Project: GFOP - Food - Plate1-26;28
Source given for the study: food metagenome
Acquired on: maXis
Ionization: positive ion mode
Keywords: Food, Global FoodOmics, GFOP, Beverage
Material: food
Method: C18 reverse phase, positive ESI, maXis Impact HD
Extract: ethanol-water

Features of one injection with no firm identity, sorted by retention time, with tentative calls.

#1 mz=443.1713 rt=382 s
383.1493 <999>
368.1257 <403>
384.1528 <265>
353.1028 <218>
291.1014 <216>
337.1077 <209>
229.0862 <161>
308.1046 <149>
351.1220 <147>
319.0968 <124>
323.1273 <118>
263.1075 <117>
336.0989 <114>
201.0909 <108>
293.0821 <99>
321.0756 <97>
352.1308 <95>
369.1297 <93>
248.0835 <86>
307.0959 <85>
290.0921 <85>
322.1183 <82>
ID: Likely formula C24H26O8 ([M+H]+, ion C24H27O8+).
Peak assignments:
  383.1493 C22H23O6+ (C2H4O2 lost)
  368.1257 C21H20O6+•
  353.1028 C20H17O6+ (C4H10O2 lost)
  337.1077 C20H17O5+
  336.0989 C20H16O5+•
  323.1273 C20H19O4+
  308.1046 C19H16O4+•
  293.0821 C18H13O4+
  291.1014 C19H15O3+
  263.1075 C18H15O2+
  229.0862 C14H13O3+
  201.0909 C13H13O2+

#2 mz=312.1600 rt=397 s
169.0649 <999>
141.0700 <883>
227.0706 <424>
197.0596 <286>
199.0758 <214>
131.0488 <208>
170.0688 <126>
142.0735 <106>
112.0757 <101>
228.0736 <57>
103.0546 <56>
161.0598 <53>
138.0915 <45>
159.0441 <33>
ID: [M+H]+ of C19H21NO3, probably Piperettine, O=C(C=CC=CC=Cc1ccc2c(c1)OCO2)N1CCCCC1. Likely class: Benzodioxoles.
Structure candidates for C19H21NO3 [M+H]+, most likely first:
  Piperettine, O=C(C=CC=CC=Cc1ccc2c(c1)OCO2)N1CCCCC1 71%
  not listed 29%
Peak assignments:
  227.0706 C14H11O3+ (C5H11N lost)
  199.0758 C13H11O2+
  197.0596 C13H9O2+
  169.0649 C12H9O+
  161.0598 C10H9O2+
  141.0700 C11H9+
  138.0915 C8H12NO+
  131.0488 C9H7O+
  112.0757 C6H10NO+
  103.0546 C8H7+

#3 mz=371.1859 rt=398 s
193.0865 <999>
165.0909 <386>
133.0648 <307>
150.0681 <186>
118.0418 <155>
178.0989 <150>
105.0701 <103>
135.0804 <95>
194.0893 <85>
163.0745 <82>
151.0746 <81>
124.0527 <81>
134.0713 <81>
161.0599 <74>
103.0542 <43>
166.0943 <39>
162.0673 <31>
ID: Tentatively C=CCc1cc(OC)c(OC(C)C(O)c2ccc(OC)c(OC)c2)c(OC)c1 (C22H28O6, [M+H-H2O]+).
Structure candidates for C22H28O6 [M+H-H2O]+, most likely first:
  C=CCc1cc(OC)c(OC(C)C(O)c2ccc(OC)c(OC)c2)c(OC)c1 56%
  C=CCc1cc(OC)c(OC(C)C(OC)c2ccc(O)c(OC)c2)c(OC)c1 11%
  not listed 33%
Peak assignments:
  193.0865 C11H13O3+
  178.0989 C11H14O2+•
  165.0909 C10H13O2+
  161.0599 C10H9O2+
  150.0681 C9H10O2+•
  135.0804 C9H11O+
  133.0648 C9H9O+
  118.0418 C8H6O+•
  105.0701 C8H9+
  103.0542 C8H7+

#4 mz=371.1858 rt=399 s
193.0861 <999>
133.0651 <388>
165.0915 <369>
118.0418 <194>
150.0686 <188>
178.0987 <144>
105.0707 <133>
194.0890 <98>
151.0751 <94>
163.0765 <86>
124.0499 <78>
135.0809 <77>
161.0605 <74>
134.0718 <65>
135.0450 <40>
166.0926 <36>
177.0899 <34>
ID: Tentatively C=CCc1cc(OC)c(OC(C)C(O)c2ccc(OC)c(OC)c2)c(OC)c1 (C22H28O6, [M+H-H2O]+).
Structure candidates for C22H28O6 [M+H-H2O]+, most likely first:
  C=CCc1cc(OC)c(OC(C)C(O)c2ccc(OC)c(OC)c2)c(OC)c1 56%
  C=CCc1cc(OC)c(OC(C)C(OC)c2ccc(O)c(OC)c2)c(OC)c1 11%
  not listed 33%
Peak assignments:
  193.0861 C11H13O3+
  178.0987 C11H14O2+•
  165.0915 C10H13O2+
  163.0765 C10H11O2+
  161.0605 C10H9O2+
  151.0751 C9H11O2+
  150.0686 C9H10O2+•
  135.0809 C9H11O+
  135.0450 C8H7O2+
  133.0651 C9H9O+
  118.0418 C8H6O+•
  105.0707 C8H9+

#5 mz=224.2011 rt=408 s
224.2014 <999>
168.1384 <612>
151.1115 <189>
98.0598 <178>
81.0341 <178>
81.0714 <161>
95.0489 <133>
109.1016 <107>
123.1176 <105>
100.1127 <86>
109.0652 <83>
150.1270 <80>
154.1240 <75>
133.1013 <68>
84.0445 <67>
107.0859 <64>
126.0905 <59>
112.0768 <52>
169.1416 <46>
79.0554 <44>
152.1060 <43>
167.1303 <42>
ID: Likely the lipid FA 10:2 amide of isobutylamine (C14H25NO, [M+H]+).
Peak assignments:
  224.2014 C14H26NO+ (precursor)
  168.1384 C10H18NO+ (C4H8 lost)
  151.1115 C10H15O+ (C4H11N lost)
  123.1176 C9H15+
  112.0768 C6H10NO+
  109.1016 C8H13+
  109.0652 C7H9O+
  107.0859 C8H11+
  100.1127 C6H14N+
  98.0598 C5H8NO+
  95.0489 C6H7O+
  84.0445 C4H6NO+
  81.0341 C5H5O+

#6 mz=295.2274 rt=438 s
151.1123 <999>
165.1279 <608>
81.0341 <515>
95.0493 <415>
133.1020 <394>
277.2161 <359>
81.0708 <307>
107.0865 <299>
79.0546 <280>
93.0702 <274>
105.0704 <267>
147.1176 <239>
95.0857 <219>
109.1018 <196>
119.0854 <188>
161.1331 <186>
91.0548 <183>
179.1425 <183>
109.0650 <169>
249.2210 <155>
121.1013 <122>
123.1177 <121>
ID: Likely the lipid FA 18:3;O (C18H30O3, [M+H]+).
Peak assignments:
  277.2161 C18H29O2+ (H2O lost)
  249.2210 C17H29O+ (CH2O2 lost)
  179.1425 C12H19O+
  165.1279 C11H17O+
  161.1331 C12H17+
  151.1123 C10H15O+
  147.1176 C11H15+
  133.1020 C10H13+
  123.1177 C9H15+
  121.1013 C9H13+
  119.0854 C9H11+
  109.1018 C8H13+
  109.0650 C7H9O+
  107.0865 C8H11+
  105.0704 C8H9+
  95.0857 C7H11+
  95.0493 C6H7O+
  93.0702 C7H9+
  91.0548 C7H7+
  81.0708 C6H9+
  81.0341 C5H5O+
  79.0546 C6H7+

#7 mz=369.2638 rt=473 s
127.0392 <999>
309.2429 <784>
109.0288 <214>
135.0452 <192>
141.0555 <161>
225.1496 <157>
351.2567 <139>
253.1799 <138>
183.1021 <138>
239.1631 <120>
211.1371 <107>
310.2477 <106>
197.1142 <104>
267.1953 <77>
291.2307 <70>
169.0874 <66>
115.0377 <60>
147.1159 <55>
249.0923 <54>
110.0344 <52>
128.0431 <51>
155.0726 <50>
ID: Best ion formula, uncertain: C21H37O5+. A better scan would help confirm this.
Peak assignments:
  309.2429 C19H33O3+ (C2H4O2 lost)
  267.1953 C16H27O3+
  253.1799 C15H25O3+
  225.1496 C13H21O3+
  183.1021 C10H15O3+
  141.0555 C7H9O3+
  135.0452 C8H7O2+
  127.0392 C6H7O3+
  109.0288 C6H5O2+

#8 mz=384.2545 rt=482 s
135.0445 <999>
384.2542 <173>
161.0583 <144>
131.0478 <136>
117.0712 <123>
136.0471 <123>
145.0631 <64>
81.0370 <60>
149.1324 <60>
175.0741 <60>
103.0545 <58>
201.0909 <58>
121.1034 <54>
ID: Ion formula C24H34NO3+; adduct and structure open. Likely class: Benzodioxoles. A better scan would help confirm this.
Peak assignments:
  384.2542 C24H34NO3+ (precursor)
  201.0909 C13H13O2+
  149.1324 C11H17+
  135.0445 C8H7O2+
  103.0545 C8H7+
